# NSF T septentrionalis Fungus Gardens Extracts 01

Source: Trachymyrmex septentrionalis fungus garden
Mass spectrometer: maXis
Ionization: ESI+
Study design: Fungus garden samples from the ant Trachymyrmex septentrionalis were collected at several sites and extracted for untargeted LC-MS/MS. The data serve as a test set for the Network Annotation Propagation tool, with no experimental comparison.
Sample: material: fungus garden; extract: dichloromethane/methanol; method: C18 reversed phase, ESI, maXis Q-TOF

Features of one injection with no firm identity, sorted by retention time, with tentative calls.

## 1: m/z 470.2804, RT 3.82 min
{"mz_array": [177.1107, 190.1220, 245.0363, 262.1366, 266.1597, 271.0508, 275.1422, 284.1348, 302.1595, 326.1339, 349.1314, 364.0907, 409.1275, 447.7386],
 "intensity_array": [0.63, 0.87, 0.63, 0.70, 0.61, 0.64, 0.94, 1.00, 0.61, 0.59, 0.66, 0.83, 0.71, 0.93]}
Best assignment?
Best ion formula, uncertain: C30H36N3O2+. A better scan would help confirm this.

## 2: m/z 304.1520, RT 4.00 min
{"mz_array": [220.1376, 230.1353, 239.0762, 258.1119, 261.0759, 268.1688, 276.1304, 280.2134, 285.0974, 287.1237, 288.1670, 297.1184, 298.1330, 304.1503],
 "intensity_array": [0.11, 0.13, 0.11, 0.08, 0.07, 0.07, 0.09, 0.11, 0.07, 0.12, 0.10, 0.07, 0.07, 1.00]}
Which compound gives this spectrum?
Composition C15H23NNaO4+; not identified further. Another ion of the same compound would help confirm this.

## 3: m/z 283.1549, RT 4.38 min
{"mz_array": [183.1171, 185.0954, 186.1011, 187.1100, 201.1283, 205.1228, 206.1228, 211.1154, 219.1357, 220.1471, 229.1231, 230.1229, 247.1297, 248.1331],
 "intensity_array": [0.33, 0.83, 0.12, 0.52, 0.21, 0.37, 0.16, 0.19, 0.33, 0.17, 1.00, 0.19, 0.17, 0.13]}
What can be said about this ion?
Likely formula C15H22O5 ([M+H]+, ion C15H23O5+). A better scan would help confirm this.
Fragment ions: 229.1231 C15H17O2+ (3 H2O lost); 205.1228 C13H17O2+ (C2H6O3 lost); 185.0954 C13H13O+ (C2H10O4 lost); 183.1171 C14H15+ (CH8O5 lost)
Candidates for C15H22O5 [M+H]+, with the chance of each: Hymenoxon, C=C1C(=O)OC2CC(C)C3CC(O)OC(O)C3(C)CC12: 0.18; not listed: 0.82

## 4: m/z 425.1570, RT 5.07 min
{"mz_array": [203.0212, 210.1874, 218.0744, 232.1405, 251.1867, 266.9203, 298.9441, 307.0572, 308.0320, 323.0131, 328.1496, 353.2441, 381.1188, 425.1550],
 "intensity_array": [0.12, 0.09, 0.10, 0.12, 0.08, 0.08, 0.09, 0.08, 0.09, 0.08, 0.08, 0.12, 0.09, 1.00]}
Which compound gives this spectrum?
Best ion formula, uncertain: C22H26NaO7+. A better scan would help confirm this.

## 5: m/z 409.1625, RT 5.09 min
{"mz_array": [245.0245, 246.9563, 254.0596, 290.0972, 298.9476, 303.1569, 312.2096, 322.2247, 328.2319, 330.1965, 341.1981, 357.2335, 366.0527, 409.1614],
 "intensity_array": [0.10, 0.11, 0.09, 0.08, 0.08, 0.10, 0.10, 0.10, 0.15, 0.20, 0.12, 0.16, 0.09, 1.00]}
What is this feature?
Best ion formula, uncertain: C22H26NaO6+. Another ion of the same compound would help confirm this.

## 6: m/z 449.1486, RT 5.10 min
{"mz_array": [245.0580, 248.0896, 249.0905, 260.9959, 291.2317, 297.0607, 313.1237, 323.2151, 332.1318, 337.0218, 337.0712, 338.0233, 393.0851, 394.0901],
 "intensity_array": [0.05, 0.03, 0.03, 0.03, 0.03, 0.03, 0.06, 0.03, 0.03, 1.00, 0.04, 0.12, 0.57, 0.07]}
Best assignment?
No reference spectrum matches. Formula candidates: C20H25N4O6S+ 0.26. Mass differences fit C4H8 to 393.0851.

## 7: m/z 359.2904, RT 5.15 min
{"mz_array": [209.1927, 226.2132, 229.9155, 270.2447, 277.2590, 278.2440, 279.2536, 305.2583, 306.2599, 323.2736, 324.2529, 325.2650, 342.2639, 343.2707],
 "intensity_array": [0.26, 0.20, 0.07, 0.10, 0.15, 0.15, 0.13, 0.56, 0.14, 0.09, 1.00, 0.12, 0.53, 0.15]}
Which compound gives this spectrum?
Best ion formula, uncertain: C19H39N2O4+.
Fragment ions: 342.2639 C19H36NO4+ (NH3 lost); 324.2529 C19H34NO3+ (H2O + NH3 lost); 305.2583 C19H33N2O+ (3 H2O lost)

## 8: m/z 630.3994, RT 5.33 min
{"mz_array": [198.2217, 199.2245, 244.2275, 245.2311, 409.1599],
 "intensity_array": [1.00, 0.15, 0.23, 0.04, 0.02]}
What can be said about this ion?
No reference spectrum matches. Formula candidates: C36H56NO8+ 0.43.

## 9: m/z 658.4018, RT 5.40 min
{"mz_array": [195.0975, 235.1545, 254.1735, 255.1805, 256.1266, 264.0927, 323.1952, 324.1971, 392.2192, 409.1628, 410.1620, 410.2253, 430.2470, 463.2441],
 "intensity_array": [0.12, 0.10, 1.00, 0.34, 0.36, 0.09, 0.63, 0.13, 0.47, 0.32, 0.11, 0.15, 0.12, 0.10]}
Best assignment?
Best ion formula, uncertain: C31H56N5O10+. Class: Peptidomimetics.
Fragment ions: 410.2253 C15H32N5O8+; 410.1620 C14H26N4O10+•; 264.0927 C7H14N5O6+; 255.1805 C12H23N4O2+; 254.1735 C12H22N4O2+•; 195.0975 C6H15N2O5+

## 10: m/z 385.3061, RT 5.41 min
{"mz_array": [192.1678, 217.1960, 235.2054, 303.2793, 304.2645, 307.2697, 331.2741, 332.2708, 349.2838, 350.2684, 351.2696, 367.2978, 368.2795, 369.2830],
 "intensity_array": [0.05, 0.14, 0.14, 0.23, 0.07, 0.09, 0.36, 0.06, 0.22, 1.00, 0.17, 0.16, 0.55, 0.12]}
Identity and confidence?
Likely formula C21H40N2O4 ([M+H]+, ion C21H41N2O4+).
Fragment ions: 368.2795 C21H38NO4+ (NH3 lost); 350.2684 C21H36NO3+ (H2O + NH3 lost); 349.2838 C21H37N2O2+ (2 H2O lost); 331.2741 C21H35N2O+ (3 H2O lost); 304.2645 C20H34NO+ (CH7NO3 lost); 303.2793 C20H35N2+ (CH6O4 lost); 235.2054 C16H27O+ (C5H14N2O3 lost)

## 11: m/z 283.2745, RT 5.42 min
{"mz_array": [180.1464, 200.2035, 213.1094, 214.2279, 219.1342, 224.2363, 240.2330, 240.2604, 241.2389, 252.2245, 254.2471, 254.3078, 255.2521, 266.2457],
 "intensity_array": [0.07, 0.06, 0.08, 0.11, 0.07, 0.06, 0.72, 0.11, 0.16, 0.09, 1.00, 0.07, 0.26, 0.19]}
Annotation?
Likely formula C17H34N2O ([M+H]+, ion C17H35N2O+). A better scan would help confirm this.
Fragment ions: 254.2471 C16H32NO+ (CH3N lost); 240.2330 C15H30NO+ (C2H5N lost); 224.2363 C15H30N+ (C2H5NO lost)
Candidates for C17H34N2O [M+H]+, with the chance of each: 1-(1,4-diazepan-1-yl)dodecan-1-one, CCCCCCCCCCCC(=O)N1CCCNCC1: 0.18; N-methyl-N-pyrrolidin-3-yldodecanamide, CCCCCCCCCCCC(=O)N(C)C1CCNC1: 0.04; not listed: 0.78

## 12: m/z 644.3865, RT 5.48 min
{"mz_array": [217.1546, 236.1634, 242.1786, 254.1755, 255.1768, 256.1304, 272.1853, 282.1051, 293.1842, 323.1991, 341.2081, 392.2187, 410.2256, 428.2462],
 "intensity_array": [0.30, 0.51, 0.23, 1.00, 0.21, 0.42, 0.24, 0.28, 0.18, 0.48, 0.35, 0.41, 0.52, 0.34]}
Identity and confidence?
Best ion formula, uncertain: C30H54N5O10+. Class: Peptidomimetics.
Fragment ions: 392.2187 C20H30N3O5+; 341.2081 C17H29N2O5+; 282.1051 C7H16N5O7+; 272.1853 C14H26NO4+; 254.1755 C14H24NO3+; 242.1786 C16H22N2+•; 236.1634 C14H22NO2+; 217.1546 C10H21N2O3+

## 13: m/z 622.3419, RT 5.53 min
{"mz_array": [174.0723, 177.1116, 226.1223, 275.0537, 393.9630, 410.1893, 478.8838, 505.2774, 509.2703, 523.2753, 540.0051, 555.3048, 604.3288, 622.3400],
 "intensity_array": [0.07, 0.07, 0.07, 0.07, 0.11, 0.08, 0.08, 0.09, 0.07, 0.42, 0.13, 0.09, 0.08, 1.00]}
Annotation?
Likely formula C28H49N5O9 ([M+Na]+, ion C28H49N5NaO9+). Another ion of the same compound would help confirm this.
Fragment ions: 622.3400 C28H49N5NaO9+ (precursor); 604.3288 C28H47N5NaO8+ (H2O lost); 226.1223 C15H16NO+

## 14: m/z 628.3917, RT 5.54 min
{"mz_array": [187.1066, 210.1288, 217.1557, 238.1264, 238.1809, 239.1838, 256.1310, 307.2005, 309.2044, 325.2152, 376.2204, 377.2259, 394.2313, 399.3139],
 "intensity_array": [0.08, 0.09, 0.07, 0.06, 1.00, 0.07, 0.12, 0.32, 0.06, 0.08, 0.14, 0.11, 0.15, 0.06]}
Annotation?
Best ion formula, uncertain: C30H54N5O9+.
Fragment ions: 325.2152 C22H29O2+; 307.2005 C17H27N2O3+; 238.1809 C14H24NO2+
Candidates for C30H53N5O9 [M+H]+, with the chance of each: Stephensiolide C, CCCCCCCCCC(=O)NC1C(=O)NC(CO)C(=O)NC(CO)C(=O)NC(C(C)C)C(=O)NC(C(C)C)C(=O)OC1C: 0.38; not listed: 0.62

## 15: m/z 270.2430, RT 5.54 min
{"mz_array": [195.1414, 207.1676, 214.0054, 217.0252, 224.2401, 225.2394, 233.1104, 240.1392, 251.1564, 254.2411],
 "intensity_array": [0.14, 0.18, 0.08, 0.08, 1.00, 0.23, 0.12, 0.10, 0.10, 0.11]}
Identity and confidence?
Best ion formula, uncertain: C16H32NO2+.

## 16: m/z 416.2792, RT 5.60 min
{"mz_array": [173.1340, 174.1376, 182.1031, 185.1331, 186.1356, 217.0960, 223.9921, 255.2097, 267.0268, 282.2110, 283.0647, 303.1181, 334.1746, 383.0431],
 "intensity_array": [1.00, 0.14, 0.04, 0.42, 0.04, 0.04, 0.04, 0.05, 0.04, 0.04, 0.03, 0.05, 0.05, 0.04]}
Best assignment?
Best ion formula, uncertain: C25H38NO4+.

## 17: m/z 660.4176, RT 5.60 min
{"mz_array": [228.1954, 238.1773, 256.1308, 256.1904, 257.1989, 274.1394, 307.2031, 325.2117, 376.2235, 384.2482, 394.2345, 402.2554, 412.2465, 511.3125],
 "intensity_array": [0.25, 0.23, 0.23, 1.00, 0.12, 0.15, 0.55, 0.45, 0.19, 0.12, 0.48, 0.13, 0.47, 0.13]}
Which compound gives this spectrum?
Best ion formula, uncertain: C31H58N5O10+.
Fragment ions: 511.3125 C25H43N4O7+ (C6H15NO3 lost); 412.2465 C22H36O7+•; 402.2554 C14H36N5O8+; 384.2482 C19H34N3O5+; 376.2235 C22H32O5+•; 325.2117 C17H29N2O4+; 307.2031 C20H25N3+•; 274.1394 C11H20N3O5+; 256.1904 C14H26NO3+; 228.1954 C13H26NO2+

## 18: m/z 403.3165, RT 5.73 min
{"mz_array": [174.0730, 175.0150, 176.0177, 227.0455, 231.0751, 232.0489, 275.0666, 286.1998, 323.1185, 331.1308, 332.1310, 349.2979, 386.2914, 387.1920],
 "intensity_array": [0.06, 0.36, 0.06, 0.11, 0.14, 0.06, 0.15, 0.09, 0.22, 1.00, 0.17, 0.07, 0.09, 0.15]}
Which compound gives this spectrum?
Best ion formula, uncertain: C21H43N2O5+. A better scan would help confirm this. Some main peaks are unassigned, so the spectrum may be mixed.

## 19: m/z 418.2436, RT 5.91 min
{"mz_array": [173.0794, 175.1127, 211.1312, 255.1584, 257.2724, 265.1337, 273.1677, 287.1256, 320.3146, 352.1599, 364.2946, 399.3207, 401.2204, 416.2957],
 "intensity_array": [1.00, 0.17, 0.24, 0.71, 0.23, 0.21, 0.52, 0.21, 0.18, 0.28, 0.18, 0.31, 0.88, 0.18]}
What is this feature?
Best ion formula, uncertain: C20H36NO8+.

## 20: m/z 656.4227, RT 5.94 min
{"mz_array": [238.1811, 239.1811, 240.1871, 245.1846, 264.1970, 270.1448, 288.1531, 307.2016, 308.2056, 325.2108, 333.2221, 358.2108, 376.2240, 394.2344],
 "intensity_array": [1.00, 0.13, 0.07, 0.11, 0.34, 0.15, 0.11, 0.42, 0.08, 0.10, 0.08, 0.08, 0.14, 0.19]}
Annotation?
Likely formula C32H57N5O9 ([M+H]+, ion C32H58N5O9+). A better scan would help confirm this.
Fragment ions: 394.2344 C20H32N3O5+; 358.2108 C20H28N3O3+; 333.2221 C24H29O+; 307.2016 C17H27N2O3+; 270.1448 C12H20N3O4+; 238.1811 C14H24NO2+
Candidates for C32H57N5O9 [M+H]+, with the chance of each: Stephensiolide G, CCCCCCCCCCCC(=O)NC1C(=O)NC(CO)C(=O)NC(CO)C(=O)NC(C(C)C)C(=O)NC(C(C)C)C(=O)OC1C: 0.13; not listed: 0.87

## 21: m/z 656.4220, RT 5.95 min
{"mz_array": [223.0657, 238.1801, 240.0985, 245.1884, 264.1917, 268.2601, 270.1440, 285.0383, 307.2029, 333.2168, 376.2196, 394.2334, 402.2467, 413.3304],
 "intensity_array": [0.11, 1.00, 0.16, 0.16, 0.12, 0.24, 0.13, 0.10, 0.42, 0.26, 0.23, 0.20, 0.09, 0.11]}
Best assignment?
Best ion formula, uncertain: C32H58N5O9+. A better scan would help confirm this.
Fragment ions: 413.3304 C27H43NO2+•; 394.2334 C20H32N3O5+; 376.2196 C15H30N5O6+; 333.2168 C19H29N2O3+; 307.2029 C20H25N3+•; 285.0383 C15H9O6+; 270.1440 C12H20N3O4+; 264.1917 C11H26N3O4+; 245.1884 C15H23N3+•; 240.0985 C10H14N3O4+; 238.1801 C14H24NO2+

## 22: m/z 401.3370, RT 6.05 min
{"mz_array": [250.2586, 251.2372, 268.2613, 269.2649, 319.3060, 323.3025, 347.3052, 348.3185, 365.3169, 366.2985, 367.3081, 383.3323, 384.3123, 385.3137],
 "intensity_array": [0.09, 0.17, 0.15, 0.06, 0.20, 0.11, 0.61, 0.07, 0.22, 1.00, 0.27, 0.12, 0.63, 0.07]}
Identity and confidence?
Likely formula C22H44N2O4 ([M+H]+, ion C22H45N2O4+).
Fragment ions: 384.3123 C22H42NO4+ (NH3 lost); 366.2985 C22H40NO3+ (H2O + NH3 lost); 365.3169 C22H41N2O2+ (2 H2O lost); 347.3052 C22H39N2O+ (3 H2O lost); 251.2372 C17H31O+ (C5H14N2O3 lost)
Candidates for C22H44N2O4 [M+H]+, with the chance of each: CCCCCCCCCCCCCCC(O)CC(=O)NC(CCCN)C(=O)O: 0.17; not listed: 0.83

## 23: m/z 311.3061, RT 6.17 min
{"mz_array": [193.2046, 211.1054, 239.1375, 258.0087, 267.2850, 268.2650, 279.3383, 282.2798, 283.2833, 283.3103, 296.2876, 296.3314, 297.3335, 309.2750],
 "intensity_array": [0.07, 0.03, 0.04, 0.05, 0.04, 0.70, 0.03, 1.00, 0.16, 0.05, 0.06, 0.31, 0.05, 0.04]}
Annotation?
Best ion formula, uncertain: C19H39N2O+. Another ion of the same compound would help confirm this.

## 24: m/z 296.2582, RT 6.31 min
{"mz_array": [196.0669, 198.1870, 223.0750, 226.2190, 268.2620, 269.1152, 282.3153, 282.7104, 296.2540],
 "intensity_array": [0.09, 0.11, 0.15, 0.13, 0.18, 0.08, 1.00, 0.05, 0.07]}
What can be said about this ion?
Best ion formula, uncertain: C18H34NO2+. Some main peaks are unassigned, so the spectrum may be mixed.

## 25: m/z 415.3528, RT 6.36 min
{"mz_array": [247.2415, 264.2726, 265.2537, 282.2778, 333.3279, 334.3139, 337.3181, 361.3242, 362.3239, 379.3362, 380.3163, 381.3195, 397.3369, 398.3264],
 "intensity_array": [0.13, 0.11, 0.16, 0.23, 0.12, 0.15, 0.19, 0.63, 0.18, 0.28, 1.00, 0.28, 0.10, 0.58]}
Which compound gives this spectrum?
Best ion formula, uncertain: C23H47N2O4+. A better scan would help confirm this.

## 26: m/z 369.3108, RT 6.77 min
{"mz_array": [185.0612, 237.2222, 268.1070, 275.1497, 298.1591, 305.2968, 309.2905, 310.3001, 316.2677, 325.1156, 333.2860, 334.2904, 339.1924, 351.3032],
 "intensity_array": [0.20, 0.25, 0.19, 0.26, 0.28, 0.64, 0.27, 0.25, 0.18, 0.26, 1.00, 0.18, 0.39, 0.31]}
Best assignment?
Best ion formula, uncertain: C21H41N2O3+.

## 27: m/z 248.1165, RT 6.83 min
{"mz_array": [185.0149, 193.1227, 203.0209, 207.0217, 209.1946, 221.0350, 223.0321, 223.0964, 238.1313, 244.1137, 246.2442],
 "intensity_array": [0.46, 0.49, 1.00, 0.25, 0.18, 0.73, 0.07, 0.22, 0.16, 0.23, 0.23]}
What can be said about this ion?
Best ion formula, uncertain: C10H19ClN3O2+. A better scan would help confirm this. Some main peaks are unassigned, so the spectrum may be mixed.

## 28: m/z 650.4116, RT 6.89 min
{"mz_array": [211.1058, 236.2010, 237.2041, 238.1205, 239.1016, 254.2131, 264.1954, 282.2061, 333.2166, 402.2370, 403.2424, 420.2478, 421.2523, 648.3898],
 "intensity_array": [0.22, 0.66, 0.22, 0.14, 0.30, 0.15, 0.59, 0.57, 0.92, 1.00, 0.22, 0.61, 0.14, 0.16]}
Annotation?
Likely formula C33H55N5O8 ([M+H]+, ion C33H56N5O8+).
Fragment ions: 420.2478 C22H34N3O5+; 402.2370 C22H32N3O4+; 333.2166 C19H29N2O3+; 282.2061 C16H28NO3+; 264.1954 C16H26NO2+; 239.1016 C11H15N2O4+; 236.2010 C15H26NO+

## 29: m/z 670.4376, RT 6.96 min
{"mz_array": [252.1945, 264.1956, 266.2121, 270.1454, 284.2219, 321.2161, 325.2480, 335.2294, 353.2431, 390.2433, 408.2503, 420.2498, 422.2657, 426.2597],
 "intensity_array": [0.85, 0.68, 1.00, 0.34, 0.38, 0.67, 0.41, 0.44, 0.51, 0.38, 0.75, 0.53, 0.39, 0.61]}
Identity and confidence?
Best ion formula, uncertain: C33H60N5O9+.
Fragment ions: 426.2597 C21H36N3O6+; 422.2657 C22H36N3O5+; 420.2498 C22H34N3O5+; 353.2431 C19H33N2O4+; 335.2294 C14H31N4O5+; 325.2480 C18H33N2O3+; 321.2161 C18H29N2O3+; 284.2219 C16H30NO3+; 270.1454 C12H20N3O4+; 266.2121 C16H28NO2+; 264.1956 C16H26NO2+
Candidates for C33H59N5O9 [M+H]+, with the chance of each: Stephensiolide I, CCCCCCCCCCCC(=O)NC1C(=O)NC(CO)C(=O)NC(CO)C(=O)NC(C(C)C)C(=O)NC(C(C)CC)C(=O)OC1C: 0.19; not listed: 0.81
